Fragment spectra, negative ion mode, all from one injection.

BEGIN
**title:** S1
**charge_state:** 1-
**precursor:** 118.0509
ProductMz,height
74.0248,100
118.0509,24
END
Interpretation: Ion C4H8NO3-, likely [M-H]- of C4H9NO3; structure open. This scan alone may not settle the call. Estimated probability 0.92. It comes off at 10.1 min. CE 40.
Chance of each structure for C4H9NO3 [M-H]-: threonine, CC(O)C(N)C(=O)O: 0.25; .gamma.-Amino-.beta.-hydroxybutyric acid, NCC(O)CC(=O)O: 0.23; N,3-dihydroxybutanamide, CC(O)CC(=O)NO: 0.05; 3-nitro-2-butanol, CC(O)C(C)[N+](=O)[O-]: 0.04; not listed: 0.43
Fragment ions: 74.0248 = C2H4NO2- (loss of C2H4O); 118.0509 = precursor

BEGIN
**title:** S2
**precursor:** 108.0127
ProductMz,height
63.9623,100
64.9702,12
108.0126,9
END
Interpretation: Likely Hypotaurine, NCCS(=O)O (C2H7NO2S, [M-H]-). Estimated probability 0.72. It comes off at 9.6 min. CE 40.
Chance of each structure for C2H7NO2S [M-H]-: Hypotaurine, NCCS(=O)O: 0.72; [methyl(sulfino)amino]methane, CN(C)S(=O)O: 0.13; CCN[SH](=O)=O: 0.03; not listed: 0.12
Fragment ions: 64.9702 = HO2S- (loss of C2H5N); 108.0126 = precursor

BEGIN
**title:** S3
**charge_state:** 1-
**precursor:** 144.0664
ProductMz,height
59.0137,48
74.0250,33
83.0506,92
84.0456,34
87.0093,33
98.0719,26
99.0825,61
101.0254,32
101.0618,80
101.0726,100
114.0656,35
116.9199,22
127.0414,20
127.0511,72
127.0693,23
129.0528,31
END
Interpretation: Composition C6H10NO3-; not identified further. The spectrum may be mixed. It comes off at 9.8 min. CE 40.

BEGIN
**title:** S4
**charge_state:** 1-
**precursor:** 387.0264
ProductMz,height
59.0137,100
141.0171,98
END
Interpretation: Likely salt cluster ion: C10H15O10Na4-. Estimated probability 0.95. It comes off at 10.9 min. CE 40.

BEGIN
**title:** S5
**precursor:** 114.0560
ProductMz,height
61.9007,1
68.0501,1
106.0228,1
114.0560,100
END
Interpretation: Composition C5H8NO2-; not identified further. It comes off at 10.2 min. CE 40.

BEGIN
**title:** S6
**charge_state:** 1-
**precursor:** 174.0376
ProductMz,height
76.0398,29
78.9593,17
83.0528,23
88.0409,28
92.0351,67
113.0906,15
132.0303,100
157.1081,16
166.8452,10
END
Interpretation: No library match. Formula: undetermined. By mass alone: 88.0409 C3H6NO2-, 76.0398 C2H6NO2-. It comes off at 10.9 min. CE 40.

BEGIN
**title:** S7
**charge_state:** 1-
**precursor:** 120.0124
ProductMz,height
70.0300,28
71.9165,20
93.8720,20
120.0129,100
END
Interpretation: Composition C3H6NO2S-; not identified further. It comes off at 9.4 min. CE 40.

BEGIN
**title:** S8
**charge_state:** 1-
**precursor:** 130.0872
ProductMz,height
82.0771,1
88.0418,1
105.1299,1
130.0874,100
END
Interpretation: Composition C6H12NO2-; not identified further. It comes off at 9.4 min. CE 40.

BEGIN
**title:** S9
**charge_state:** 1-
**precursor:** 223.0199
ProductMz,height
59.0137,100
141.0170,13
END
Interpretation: Likely salt cluster ion: C6H9O6Na2-. Estimated probability 0.97. It comes off at 10.7 min. CE 40.

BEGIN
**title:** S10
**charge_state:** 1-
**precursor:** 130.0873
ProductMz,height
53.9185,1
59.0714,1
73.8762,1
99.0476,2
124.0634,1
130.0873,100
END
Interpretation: Composition C6H12NO2-; not identified further. It comes off at 11.3 min. CE 40.

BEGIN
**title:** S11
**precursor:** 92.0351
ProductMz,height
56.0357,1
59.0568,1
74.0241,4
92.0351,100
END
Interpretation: Best ion formula, uncertain: C2H6NO3-. Estimated probability 0.75. It comes off at 11.3 min. CE 40.
Chance of each structure for C2H7NO3 [M-H]-: 1-(dihydroxyamino)ethanol, CC(O)N(O)O: 0.14; not listed: 0.86
Fragment ions: 74.0241 = C2H4NO2- (loss of H2O); 92.0351 = precursor

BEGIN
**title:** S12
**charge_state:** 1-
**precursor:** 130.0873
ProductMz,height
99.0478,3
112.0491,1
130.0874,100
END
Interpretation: Best ion formula, uncertain: C6H12NO2-. It comes off at 10.9 min. CE 40.

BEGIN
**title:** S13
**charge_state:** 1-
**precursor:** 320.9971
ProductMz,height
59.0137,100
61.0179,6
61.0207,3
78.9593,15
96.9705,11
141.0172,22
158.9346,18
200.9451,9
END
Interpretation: Likely salt cluster ion: C6H12O10PNa2-. Estimated probability 0.89. It comes off at 11.1 min. CE 40.

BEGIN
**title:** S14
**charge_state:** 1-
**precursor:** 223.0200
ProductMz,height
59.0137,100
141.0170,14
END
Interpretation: Likely salt cluster ion: C6H9O6Na2-. Estimated probability 0.97. It comes off at 10.9 min. CE 40.

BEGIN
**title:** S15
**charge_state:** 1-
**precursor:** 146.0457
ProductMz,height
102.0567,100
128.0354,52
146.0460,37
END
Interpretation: [M-H]- of C5H9NO4; probably glutamic acid, NC(CCC(=O)O)C(=O)O or a near isomer. Estimated probability 0.74. It comes off at 10.9 min. CE 40.
Chance of each structure for C5H9NO4 [M-H]-: glutamic acid, NC(CCC(=O)O)C(=O)O: 0.43; not listed: 0.57
Fragment ions: 102.0567 = C4H8NO2- (loss of CO2); 128.0354 = C5H6NO3- (loss of H2O); 146.0460 = precursor

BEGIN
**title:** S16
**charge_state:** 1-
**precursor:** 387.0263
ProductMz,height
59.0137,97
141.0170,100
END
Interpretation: Likely salt cluster ion: C10H15O10Na4-. Estimated probability 0.95. It comes off at 11.3 min. CE 40.

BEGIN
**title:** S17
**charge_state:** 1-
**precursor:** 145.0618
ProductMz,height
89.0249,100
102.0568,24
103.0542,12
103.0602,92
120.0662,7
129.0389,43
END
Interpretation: Ion C5H9N2O3-, likely [M-H]- of C5H10N2O3; structure open. Some main peaks are unassigned, so the spectrum may be mixed. It comes off at 10.7 min. CE 40.

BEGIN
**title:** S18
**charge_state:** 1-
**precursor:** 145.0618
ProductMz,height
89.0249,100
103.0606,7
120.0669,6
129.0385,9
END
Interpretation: Ion C5H9N2O3-, likely [M-H]- of C5H10N2O3; structure open. Estimated probability 0.87. It comes off at 10.9 min. CE 40.
Fragment ions: 89.0249 = C3H5O3- (loss of C2H4N2)

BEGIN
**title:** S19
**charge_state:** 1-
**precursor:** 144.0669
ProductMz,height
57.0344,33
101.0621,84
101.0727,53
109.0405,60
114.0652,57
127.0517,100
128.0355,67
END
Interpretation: Best ion formula, uncertain: C6H10NO3-. Some main peaks are unassigned, so the spectrum may be mixed. It comes off at 11.4 min. CE 40.

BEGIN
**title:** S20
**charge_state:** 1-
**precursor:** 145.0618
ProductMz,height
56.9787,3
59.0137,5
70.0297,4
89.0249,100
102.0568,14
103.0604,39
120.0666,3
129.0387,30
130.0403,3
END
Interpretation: Ion C5H9N2O3-, likely [M-H]- of C5H10N2O3; structure open. Estimated probability 0.88. It comes off at 10.3 min. CE 40.
Fragment ions: 59.0137 = C2H3O2- (loss of C3H6N2O); 89.0249 = C3H5O3- (loss of C2H4N2); 102.0568 = C4H8NO2- (loss of HNCO)

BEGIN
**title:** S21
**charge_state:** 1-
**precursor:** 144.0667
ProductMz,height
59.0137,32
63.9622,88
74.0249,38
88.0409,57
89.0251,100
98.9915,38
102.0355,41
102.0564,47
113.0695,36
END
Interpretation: Best ion formula, uncertain: C6H10NO3-. Estimated probability 0.83. It comes off at 10.1 min. CE 40.
Chance of each structure for C6H11NO3 [M-H]-: 2-acetamidobutanoic acid, CCC(NC(C)=O)C(=O)O: 0.17; 3-[hydroxy(3-oxopropyl)amino]propanal, O=CCCN(O)CCC=O: 0.05; not listed: 0.78
Fragment ions: 59.0137 = C2H3O2- (loss of C4H7NO); 74.0249 = C2H4NO2- (loss of C4H6O); 88.0409 = C3H6NO2- (loss of C3H4O); 89.0251 = C3H5O3- (loss of C3H5N); 102.0564 = C4H8NO2- (loss of C2H2O)

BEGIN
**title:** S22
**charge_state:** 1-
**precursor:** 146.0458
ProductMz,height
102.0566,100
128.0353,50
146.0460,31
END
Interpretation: Likely glutamic acid, NC(CCC(=O)O)C(=O)O (C5H9NO4, [M-H]-). This scan alone may not settle the call. Estimated probability 0.84. It comes off at 10.3 min. CE 40.
Chance of each structure for C5H9NO4 [M-H]-: glutamic acid, NC(CCC(=O)O)C(=O)O: 0.84; not listed: 0.16
Fragment ions: 102.0566 = C4H8NO2- (loss of CO2); 128.0353 = C5H6NO3- (loss of H2O); 146.0460 = precursor

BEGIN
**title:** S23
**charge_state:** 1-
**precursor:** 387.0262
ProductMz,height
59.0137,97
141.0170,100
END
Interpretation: Likely salt cluster ion: C10H15O10Na4-. Estimated probability 0.95. It comes off at 11.1 min. CE 40.

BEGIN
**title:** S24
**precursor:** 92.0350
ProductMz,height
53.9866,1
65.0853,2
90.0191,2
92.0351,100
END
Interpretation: Best ion formula, uncertain: C2H6NO3-. This scan alone may not settle the call. It comes off at 11.1 min. CE 40.

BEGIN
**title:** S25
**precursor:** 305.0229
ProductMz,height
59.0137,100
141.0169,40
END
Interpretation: Likely salt cluster ion: C8H12O8Na3-. Estimated probability 0.97. It comes off at 10.1 min. CE 40.

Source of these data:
Organism: Mus musculus
Mass spectrometer: Thermo Q Exactive Orbitrap
Study design: Mouse embryonic stem cell derived eye organoids were analysed by LC-MS/MS without isotopic labeling to document the natural abundance of isotopic carbons in metabolites. Three biologically independent samples were collected with no treatment.
Sample metadata: strain: Rx-GFP knock-in EB5 embryonic stem cell line; extract: 80% methanol; genotype: wild type; material: embryonic stem cell derived eye organoids; treatment: none (no isotopic labeling)
Project: Natural abundance of isotopic metabolite detection in mouse eye orgnaoids.
